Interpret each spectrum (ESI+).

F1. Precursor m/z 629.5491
93.0698(6) C7H9+
95.0854(27) C7H11+
97.1011(11) C7H13+
107.0855(6) C8H11+
109.1012(21) C8H13+
111.1169(4) C8H15+
121.1013(16) C9H13+
123.1170(10) C9H15+
133.1014(4) C10H13+
135.1171(15) C10H15+
137.1328(5) C10H17+
147.1172(4) C11H15+
149.1328(8) C11H17+
161.1329(4) C12H17+
165.1640(4) C12H21+
175.1484(4) C13H19+
247.2427(4) C18H31+
250.2536(5)
262.2534(36)
263.2566(16)
264.2690(7)
265.2536(8) C18H33O+
273.2581(4) C20H33+
280.2639(7)
291.2688(9) C20H35O+
555.5137(7) C38H67O2+
573.5251(11) C38H69O3+
629.5497(100) C41H73O4+ (precursor)
Result: Best ion formula, uncertain: C41H73O4+. Confidence 0.55. Retention 23.7 min.

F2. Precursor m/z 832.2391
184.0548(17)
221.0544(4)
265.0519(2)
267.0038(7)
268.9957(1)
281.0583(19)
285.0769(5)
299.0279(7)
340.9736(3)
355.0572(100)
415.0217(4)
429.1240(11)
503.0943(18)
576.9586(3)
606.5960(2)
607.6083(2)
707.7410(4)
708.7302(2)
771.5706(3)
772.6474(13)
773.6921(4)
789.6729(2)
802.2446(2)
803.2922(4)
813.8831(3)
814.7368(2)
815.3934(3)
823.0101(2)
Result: Reads as siloxane background ion. A better scan would help confirm this. Confidence 0.93. Retention 23.7 min.

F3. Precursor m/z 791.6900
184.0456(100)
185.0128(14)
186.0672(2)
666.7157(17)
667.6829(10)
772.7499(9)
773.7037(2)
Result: Best ion formula, uncertain: C45H94N2O6P+. What was isolated is the M+2 isotope of that ion. Retention 23.8 min.

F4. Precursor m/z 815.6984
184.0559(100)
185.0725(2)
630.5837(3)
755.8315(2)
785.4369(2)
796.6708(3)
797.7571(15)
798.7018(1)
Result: The ion is C47H96N2O6P+. A better scan would help confirm this. Much of the strong signal is not assigned to this ion. Retention 24.0 min.

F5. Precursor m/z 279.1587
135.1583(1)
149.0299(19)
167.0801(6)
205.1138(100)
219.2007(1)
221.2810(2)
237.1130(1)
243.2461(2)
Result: The ion is C16H23O4+. A better scan would help confirm this. Much of the strong signal is not assigned to this ion. Retention 24.1 min.

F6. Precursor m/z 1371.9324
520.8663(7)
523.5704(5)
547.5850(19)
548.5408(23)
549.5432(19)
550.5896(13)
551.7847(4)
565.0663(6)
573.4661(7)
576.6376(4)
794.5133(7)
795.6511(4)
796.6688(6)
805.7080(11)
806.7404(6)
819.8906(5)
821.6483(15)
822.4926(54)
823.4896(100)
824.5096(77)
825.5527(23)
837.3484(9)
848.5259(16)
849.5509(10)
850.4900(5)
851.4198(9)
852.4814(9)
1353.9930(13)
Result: Best ion formula, uncertain: C75H137O17P2+. Another ion of the same compound would help confirm this. Much of the strong signal is not assigned to this ion. Retention 24.1 min.

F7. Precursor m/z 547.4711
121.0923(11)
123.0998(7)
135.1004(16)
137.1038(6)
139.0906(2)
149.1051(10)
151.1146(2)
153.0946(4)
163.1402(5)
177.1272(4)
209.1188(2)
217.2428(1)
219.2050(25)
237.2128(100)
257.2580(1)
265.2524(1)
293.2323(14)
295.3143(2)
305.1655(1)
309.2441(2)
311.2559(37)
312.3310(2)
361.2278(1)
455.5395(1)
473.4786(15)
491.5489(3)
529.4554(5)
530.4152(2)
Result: Best ion formula, uncertain: C35H63O4+. Much of the strong signal is not assigned to this ion. Retention 24.1 min.

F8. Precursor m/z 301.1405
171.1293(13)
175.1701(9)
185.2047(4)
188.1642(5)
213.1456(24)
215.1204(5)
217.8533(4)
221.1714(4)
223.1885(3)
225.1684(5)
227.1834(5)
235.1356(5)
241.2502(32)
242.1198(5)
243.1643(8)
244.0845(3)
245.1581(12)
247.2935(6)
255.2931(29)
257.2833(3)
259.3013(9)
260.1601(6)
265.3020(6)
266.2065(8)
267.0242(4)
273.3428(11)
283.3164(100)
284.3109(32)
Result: The ion is C16H22NaO4+. Another ion of the same compound would help confirm this. Much of the strong signal is not assigned to this ion. Retention 24.1 min.

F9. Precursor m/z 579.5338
95.0854(34) C7H11+
96.0887(2)
97.1010(15) C7H13+
98.1043(1)
99.0801(1)
109.1012(26) C8H13+
110.1046(1)
111.1169(7) C8H15+
123.1170(16) C9H15+
124.1204(1)
125.1325(2) C9H17+
137.1328(8) C10H17+
139.1484(1)
151.1483(4) C11H19+
165.1640(2) C12H21+
179.1800(1)
193.1947(1)
221.2267(3) C16H29+
239.2373(13) C16H31O+
240.2408(1)
249.2579(2) C18H33+
267.2685(8) C18H35O+
268.2717(1)
440.3326(1)
579.5350(100) C37H71O4+ (precursor)
Result: Best ion formula, uncertain: C37H71O4+. Retention 24.3 min.

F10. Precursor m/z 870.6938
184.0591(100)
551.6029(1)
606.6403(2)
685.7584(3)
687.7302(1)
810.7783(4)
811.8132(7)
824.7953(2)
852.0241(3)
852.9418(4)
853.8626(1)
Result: Best ion formula, uncertain: C50H97NO8P+. A better scan would help confirm this. Retention 24.3 min.

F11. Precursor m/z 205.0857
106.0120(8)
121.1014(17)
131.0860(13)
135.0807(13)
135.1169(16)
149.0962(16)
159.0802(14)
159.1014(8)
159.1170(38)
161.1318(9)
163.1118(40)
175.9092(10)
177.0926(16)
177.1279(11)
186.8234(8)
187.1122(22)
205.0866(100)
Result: The ion is C12H13O3+. A better scan would help confirm this. Retention 24.4 min.

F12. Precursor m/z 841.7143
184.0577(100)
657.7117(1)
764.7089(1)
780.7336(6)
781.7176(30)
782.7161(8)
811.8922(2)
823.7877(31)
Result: The ion is C49H98N2O6P+. A better scan would help confirm this. Much of the strong signal is not assigned to this ion. Retention 24.4 min.

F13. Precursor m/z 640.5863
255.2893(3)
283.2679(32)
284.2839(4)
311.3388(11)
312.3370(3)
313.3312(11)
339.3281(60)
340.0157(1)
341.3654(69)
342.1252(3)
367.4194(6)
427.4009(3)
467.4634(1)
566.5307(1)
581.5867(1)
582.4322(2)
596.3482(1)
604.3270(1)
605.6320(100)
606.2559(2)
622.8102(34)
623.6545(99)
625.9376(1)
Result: The ion is C39H78NO5+. A better scan would help confirm this. Much of the strong signal is not assigned to this ion. Retention 24.4 min.

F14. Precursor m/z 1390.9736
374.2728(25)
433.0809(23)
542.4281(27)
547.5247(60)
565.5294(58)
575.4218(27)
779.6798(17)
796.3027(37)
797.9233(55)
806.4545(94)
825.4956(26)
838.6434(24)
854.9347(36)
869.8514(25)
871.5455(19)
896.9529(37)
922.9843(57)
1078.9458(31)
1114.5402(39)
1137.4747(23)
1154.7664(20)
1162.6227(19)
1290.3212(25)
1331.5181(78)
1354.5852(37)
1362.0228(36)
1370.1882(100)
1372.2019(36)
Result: Best ion formula, uncertain: C75H142NO17P2+. Another ion of the same compound would help confirm this. Much of the strong signal is not assigned to this ion. Retention 24.5 min.

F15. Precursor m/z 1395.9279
93.0696(1)
95.0854(5) C7H11+
97.1011(2)
107.0856(1)
109.1012(3)
111.1168(2)
121.1012(5) C9H13+
123.1170(2)
135.1170(5) C10H15+
137.1328(2)
149.1326(2)
176.9926(5) C3H7NaO5P+
195.0031(4) C3H9NaO6P+
219.2110(3)
237.2218(8) C16H29O+
256.9589(13) C3H8NaO8P2+
265.2528(3)
274.9697(100) C3H10NaO9P2+
275.9735(1)
311.2588(1)
547.4726(47)
548.4755(6)
567.2111(1)
575.5039(46)
576.5069(6)
585.2206(3)
821.4357(3)
849.4636(3)
Result: Likely formula C75H138O17P2 ([M+Na]+, ion C75H138NaO17P2+). Confidence 0.82. Retention 24.5 min.

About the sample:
Organism or sample type: Homo sapiens
Acquired on: LTQ Orbitrap Velos
Sample: extract: chloroform/methanol lipid phase (MPLEx); time: 48 h; treatment: mock infection (no virus); material: hepatocarcinoma cell line cells; method: lipidomics LC-MS/MS positive mode, LTQ Orbitrap Velos
Title: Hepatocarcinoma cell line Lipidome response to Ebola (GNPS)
Keywords: omics, lipidomics, Ebola
